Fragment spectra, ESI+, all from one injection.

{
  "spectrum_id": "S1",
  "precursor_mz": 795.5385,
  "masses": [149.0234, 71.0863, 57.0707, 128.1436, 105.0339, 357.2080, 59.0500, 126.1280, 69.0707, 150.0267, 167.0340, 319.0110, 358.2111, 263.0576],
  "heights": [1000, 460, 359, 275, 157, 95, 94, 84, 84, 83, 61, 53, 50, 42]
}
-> Small ions: 128.1436 C8H18N+, 126.1280 C8H16N+, 71.0863 C5H11+, 69.0707 C5H9+, 59.0500 C3H7O+, 57.0707 C4H9+. No formula scored well. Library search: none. RT = 2527 s

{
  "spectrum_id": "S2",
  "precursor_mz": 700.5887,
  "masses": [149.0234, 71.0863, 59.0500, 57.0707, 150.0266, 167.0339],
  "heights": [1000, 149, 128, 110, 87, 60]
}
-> Small ions: 71.0863 C5H11+, 59.0500 C3H7O+, 57.0707 C4H9+. No formula scored well. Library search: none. RT = 2533 s

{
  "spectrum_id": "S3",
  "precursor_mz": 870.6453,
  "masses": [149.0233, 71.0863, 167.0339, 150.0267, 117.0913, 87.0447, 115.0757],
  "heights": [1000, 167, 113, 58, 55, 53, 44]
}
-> Small ions: 87.0447 C4H7O2+, 71.0863 C5H11+. No formula scored well. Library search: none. RT = 2532 s

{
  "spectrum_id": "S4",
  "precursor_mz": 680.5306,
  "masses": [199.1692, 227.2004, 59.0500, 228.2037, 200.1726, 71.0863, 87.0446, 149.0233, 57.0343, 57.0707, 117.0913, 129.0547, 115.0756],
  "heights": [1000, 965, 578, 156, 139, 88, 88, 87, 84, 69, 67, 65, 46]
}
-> Best ion formula, uncertain: C36H74NO10+. RT = 2528 s.
Assigned peaks: 57.0343 C3H5O+; 57.0707 C4H9+; 59.0500 C3H7O+; 71.0863 C5H11+; 87.0446 C4H7O2+; 115.0756 C6H11O2+; 117.0913 C6H13O2+; 129.0547 C6H9O3+; 199.1692 C12H23O2+; 227.2004 C14H27O2+

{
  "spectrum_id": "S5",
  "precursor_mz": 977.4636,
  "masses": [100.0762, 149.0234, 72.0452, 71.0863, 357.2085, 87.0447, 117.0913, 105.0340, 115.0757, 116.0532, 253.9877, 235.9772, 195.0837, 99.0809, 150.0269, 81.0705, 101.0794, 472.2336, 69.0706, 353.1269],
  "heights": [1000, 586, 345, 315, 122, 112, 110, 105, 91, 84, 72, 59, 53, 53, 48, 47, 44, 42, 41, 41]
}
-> Small ions: 87.0447 C4H7O2+, 72.0452 C3H6NO+, 71.0863 C5H11+. No formula scored well. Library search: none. RT = 2527 s

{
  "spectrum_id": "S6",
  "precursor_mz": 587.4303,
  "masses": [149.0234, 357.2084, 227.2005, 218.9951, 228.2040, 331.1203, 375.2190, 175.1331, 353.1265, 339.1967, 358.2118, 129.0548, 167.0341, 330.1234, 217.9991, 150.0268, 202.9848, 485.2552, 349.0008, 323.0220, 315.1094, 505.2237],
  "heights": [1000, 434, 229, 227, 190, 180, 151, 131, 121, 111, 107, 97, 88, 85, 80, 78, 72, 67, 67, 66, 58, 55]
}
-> Best ion formula, uncertain: C36H59O6+. RT = 2544 s.
Assigned peaks: 129.0548 C6H9O3+; 167.0341 C8H7O4+; 175.1331 C9H19O3+; 227.2005 C14H27O2+; 357.2084 C22H29O4+; 375.2190 C22H31O5+

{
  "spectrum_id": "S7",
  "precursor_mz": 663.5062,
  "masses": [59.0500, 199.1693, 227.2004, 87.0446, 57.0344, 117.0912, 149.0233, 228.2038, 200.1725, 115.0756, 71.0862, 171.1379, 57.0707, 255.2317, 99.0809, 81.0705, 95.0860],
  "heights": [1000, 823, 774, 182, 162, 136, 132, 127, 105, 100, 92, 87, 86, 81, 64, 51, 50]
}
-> Small ions: 87.0446 C4H7O2+, 71.0862 C5H11+, 59.0500 C3H7O+, 57.0707 C4H9+, 57.0344 C3H5O+. Candidate ion formulas, none certain: C36H71O10+ 0.17. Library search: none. RT = 2532 s

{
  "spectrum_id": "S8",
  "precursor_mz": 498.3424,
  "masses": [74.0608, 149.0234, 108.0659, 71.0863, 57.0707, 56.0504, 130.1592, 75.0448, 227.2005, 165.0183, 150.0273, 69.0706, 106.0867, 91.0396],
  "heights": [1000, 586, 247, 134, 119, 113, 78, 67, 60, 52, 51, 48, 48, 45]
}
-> Small ions: 130.1592 C8H20N+, 108.0659 C3H10NO3+, 75.0448 C3H7O2+, 74.0608 C3H8NO+, 71.0863 C5H11+, 57.0707 C4H9+, 56.0504 C3H6N+. No formula scored well. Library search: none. RT = 2536 s

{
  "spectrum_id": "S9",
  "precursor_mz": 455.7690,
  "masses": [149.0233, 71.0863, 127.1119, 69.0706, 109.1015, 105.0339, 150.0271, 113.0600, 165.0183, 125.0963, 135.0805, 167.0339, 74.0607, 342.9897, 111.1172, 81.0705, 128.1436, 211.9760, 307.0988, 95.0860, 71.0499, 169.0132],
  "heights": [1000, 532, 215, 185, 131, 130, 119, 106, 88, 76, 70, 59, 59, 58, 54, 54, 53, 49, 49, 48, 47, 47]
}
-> Small ions: 128.1436 C8H18N+, 111.1172 C8H15+, 81.0705 C6H9+, 74.0607 C3H8NO+, 71.0863 C5H11+, 69.0706 C5H9+. No formula scored well. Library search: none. RT = 2540 s

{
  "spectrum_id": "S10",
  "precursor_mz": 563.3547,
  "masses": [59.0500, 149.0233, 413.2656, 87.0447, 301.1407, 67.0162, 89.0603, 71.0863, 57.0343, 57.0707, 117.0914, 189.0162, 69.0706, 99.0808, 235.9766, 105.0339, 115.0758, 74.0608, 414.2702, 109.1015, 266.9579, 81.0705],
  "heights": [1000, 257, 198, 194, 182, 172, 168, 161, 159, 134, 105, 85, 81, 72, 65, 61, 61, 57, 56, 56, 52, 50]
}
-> Small ions: 89.0603 C4H9O2+, 87.0447 C4H7O2+, 81.0705 C6H9+, 74.0608 C3H8NO+, 71.0863 C5H11+, 69.0706 C5H9+, 59.0500 C3H7O+, 57.0707 C4H9+, 57.0343 C3H5O+. Possible markers: 89.0603 (polyethylene glycol unit). No formula scored well. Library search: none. RT = 2544 s

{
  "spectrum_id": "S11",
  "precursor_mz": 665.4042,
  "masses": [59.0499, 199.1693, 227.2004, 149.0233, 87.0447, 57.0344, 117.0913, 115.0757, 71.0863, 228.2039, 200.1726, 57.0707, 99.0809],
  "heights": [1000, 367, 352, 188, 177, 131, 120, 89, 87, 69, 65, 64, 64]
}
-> Small ions: 87.0447 C4H7O2+, 71.0863 C5H11+, 59.0499 C3H7O+, 57.0707 C4H9+, 57.0344 C3H5O+. Candidate ion formulas, none certain: C40H57O8+ 0.10. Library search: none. RT = 2529 s

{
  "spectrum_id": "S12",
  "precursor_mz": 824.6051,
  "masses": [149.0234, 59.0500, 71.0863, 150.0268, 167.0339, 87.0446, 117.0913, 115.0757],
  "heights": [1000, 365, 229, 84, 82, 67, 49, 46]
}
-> Small ions: 87.0446 C4H7O2+, 71.0863 C5H11+, 59.0500 C3H7O+. No formula scored well. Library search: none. RT = 2525 s

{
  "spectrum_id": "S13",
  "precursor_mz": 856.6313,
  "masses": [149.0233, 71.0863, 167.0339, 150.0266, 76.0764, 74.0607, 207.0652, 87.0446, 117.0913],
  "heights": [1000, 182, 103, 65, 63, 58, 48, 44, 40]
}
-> Small ions: 76.0764 C3H10NO+, 74.0607 C3H8NO+, 71.0863 C5H11+. No formula scored well. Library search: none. RT = 2539 s

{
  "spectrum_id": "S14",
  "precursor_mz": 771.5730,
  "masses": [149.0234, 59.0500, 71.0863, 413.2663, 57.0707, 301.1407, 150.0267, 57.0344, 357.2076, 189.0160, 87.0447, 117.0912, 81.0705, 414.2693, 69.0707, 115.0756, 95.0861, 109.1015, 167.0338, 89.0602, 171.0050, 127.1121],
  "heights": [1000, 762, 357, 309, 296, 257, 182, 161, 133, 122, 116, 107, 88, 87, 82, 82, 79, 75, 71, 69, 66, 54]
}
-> Small ions: 89.0602 C4H9O2+, 87.0447 C4H7O2+, 81.0705 C6H9+, 71.0863 C5H11+, 69.0707 C5H9+, 59.0500 C3H7O+, 57.0707 C4H9+, 57.0344 C3H5O+. No formula scored well. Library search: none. RT = 2536 s

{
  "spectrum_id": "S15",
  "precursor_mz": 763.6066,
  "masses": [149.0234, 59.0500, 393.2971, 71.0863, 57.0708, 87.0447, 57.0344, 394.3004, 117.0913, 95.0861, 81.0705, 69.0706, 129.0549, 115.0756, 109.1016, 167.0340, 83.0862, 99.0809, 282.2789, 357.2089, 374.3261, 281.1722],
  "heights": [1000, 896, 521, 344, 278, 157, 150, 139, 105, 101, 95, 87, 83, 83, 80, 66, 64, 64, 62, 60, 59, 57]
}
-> Small ions: 87.0447 C4H7O2+, 83.0862 C6H11+, 81.0705 C6H9+, 71.0863 C5H11+, 69.0706 C5H9+, 59.0500 C3H7O+, 57.0708 C4H9+, 57.0344 C3H5O+. No formula scored well. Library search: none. RT = 2544 s

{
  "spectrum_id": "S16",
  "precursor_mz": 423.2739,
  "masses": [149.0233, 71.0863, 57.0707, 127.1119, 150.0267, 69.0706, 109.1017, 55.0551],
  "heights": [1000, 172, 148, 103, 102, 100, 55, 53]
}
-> C24H39O6+; most likely C24H38O6 as [M+H]+. No structure assigned. Class: Benzene and substituted derivatives. RT = 2542 s.
Assigned peaks: 55.0551 C4H7+; 57.0707 C4H9+; 69.0706 C5H9+; 71.0863 C5H11+; 109.1017 C8H13+; 127.1119 C8H15O+
Chance of each structure for C24H38O6 [M+H]+: bis(2-ethyl-1-hydroxyhexyl) benzene-1,4-dicarboxylate, CCCCC(CC)C(O)OC(=O)c1ccc(C(=O)OC(O)C(CC)CCCC)cc1: 0.06; bis(2-ethylhexyl) benzene-1,3-dicarboperoxoate, CCCCC(CC)COOC(=O)c1cccc(C(=O)OOCC(CC)CCCC)c1: 0.03; CCCCCCCCOOC(=O)c1ccccc1C(=O)OOCCCCCCCC (in silico): 0.03; dioctan-2-yl benzene-1,2-dicarboperoxoate, CCCCCCC(C)OOC(=O)c1ccccc1C(=O)OOC(C)CCCCCC: 0.03; something else: 0.85

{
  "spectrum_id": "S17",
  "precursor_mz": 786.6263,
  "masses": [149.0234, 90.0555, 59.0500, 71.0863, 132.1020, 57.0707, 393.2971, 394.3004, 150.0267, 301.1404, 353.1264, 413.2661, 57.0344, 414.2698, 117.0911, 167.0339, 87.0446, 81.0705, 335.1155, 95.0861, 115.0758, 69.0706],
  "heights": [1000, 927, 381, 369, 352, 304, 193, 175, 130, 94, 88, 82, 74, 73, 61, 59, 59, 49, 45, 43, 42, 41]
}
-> Small ions: 90.0555 C3H8NO2+, 87.0446 C4H7O2+, 71.0863 C5H11+, 59.0500 C3H7O+, 57.0707 C4H9+, 57.0344 C3H5O+. No formula scored well. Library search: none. RT = 2534 s

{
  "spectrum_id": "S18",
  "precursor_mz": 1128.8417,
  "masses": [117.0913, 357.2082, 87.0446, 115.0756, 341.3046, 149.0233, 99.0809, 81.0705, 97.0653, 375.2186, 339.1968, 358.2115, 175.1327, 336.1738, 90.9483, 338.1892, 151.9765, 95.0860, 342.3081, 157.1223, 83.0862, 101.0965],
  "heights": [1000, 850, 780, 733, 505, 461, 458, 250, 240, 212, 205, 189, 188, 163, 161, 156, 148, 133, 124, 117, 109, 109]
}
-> Small ions: 87.0446 C4H7O2+, 83.0862 C6H11+, 81.0705 C6H9+. No formula scored well. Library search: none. RT = 2535 s

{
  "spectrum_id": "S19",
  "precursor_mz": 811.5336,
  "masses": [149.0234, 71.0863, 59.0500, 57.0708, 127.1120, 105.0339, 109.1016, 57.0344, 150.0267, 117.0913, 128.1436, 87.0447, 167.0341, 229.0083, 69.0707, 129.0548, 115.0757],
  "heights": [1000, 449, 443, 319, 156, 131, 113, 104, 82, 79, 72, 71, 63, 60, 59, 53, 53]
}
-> Small ions: 128.1436 C8H18N+, 87.0447 C4H7O2+, 71.0863 C5H11+, 69.0707 C5H9+, 59.0500 C3H7O+, 57.0708 C4H9+, 57.0344 C3H5O+. No formula scored well. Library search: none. RT = 2527 s

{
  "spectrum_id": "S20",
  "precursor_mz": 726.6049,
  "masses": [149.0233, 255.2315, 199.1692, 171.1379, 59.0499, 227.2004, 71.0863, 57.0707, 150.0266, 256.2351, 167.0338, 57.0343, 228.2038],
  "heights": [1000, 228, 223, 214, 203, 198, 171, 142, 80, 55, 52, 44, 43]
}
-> Small ions: 71.0863 C5H11+, 59.0499 C3H7O+, 57.0707 C4H9+. No formula scored well. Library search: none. RT = 2535 s

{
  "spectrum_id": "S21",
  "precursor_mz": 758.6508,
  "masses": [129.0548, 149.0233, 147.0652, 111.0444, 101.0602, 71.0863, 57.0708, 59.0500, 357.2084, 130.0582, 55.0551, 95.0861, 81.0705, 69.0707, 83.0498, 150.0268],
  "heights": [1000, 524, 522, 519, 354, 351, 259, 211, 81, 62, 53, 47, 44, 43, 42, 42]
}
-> Likely Di(2-ethylhexyl) adipate, CCCCC(CC)COC(=O)CCCCC(=O)OCC(CC)CCCC (C22H42O4, [2M+NH4]+). Class: Fatty Acyls. Another ion of the same compound would help confirm this. RT = 2541 s.
Assigned peaks: 55.0551 C4H7+; 57.0708 C4H9+; 59.0500 C3H7O+; 69.0707 C5H9+; 71.0863 C5H11+; 81.0705 C6H9+; 83.0498 C5H7O+; 95.0861 C7H11+; 101.0602 C5H9O2+; 111.0444 C6H7O2+; 129.0548 C6H9O3+; 147.0652 C6H11O4+

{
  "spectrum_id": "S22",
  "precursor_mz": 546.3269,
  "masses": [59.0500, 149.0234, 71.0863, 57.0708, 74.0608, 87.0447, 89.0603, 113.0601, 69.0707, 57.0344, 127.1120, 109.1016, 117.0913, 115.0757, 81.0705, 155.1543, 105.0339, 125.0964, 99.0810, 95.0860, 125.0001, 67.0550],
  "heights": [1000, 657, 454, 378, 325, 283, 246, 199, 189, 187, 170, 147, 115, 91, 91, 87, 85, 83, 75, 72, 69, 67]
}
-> Small ions: 155.1543 C9H19N2+, 89.0603 C4H9O2+, 87.0447 C4H7O2+, 81.0705 C6H9+, 74.0608 C3H8NO+, 71.0863 C5H11+, 69.0707 C5H9+, 67.0550 C5H7+, 59.0500 C3H7O+, 57.0708 C4H9+, 57.0344 C3H5O+. Possible markers: 89.0603 (polyethylene glycol unit). No formula scored well. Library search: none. RT = 2538 s

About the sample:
Organism or sample type: Theonella swinhoei
Mass spectrometer: Q Exactive
Strain: yellow chemotype
Dataset: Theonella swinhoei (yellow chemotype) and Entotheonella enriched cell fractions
